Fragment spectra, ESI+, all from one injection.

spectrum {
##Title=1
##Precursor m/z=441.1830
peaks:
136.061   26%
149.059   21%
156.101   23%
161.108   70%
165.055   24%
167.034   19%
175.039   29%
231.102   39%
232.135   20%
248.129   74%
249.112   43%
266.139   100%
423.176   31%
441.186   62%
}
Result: Likely formula C20H28N2O9 ([M+H]+, ion C20H29N2O9+). Confidence 0.76. tR 5.3 min.
Assigned peaks: 136.061 = C4H10NO4+; 149.059 = C9H9O2+; 156.101 = C8H14NO2+; 161.108 = C10H13N2+; 165.055 = C9H9O3+; 167.034 = C8H7O4+; 175.039 = C10H7O3+; 231.102 = C14H15O3+; 248.129 = C14H18NO3+; 249.112 = C14H17O4+; 266.139 = C14H20NO4+; 423.176 = C20H27N2O8+ loss of H2O; 441.186 = C20H29N2O9+ precursor

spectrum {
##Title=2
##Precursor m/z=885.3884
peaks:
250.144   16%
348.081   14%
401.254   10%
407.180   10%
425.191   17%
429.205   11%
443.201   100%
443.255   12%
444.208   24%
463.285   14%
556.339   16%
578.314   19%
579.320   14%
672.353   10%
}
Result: Tentative composition C40H61N4O18+. This ion alone may not settle the call. Confidence 0.72. tR 5.2 min.
Assigned peaks: 250.144 = C14H20NO3+

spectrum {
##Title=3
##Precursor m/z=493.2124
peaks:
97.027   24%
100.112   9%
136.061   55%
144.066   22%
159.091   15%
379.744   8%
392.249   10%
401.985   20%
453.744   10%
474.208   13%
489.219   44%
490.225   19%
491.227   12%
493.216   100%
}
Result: Small ions: 100.112 C6H14N+. No confident formula. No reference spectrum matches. tR 5.5 min.

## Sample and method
Source: Photorhabdus or Xenorhabdus
MS platform: impact
Preparation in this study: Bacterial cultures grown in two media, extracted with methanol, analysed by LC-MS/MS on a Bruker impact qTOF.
Extract: methanol
Method: Bruker impact qTOF LC-MS/MS
Material: bacterial culture extract
Title: PhotoXeno Thai screen
Tags: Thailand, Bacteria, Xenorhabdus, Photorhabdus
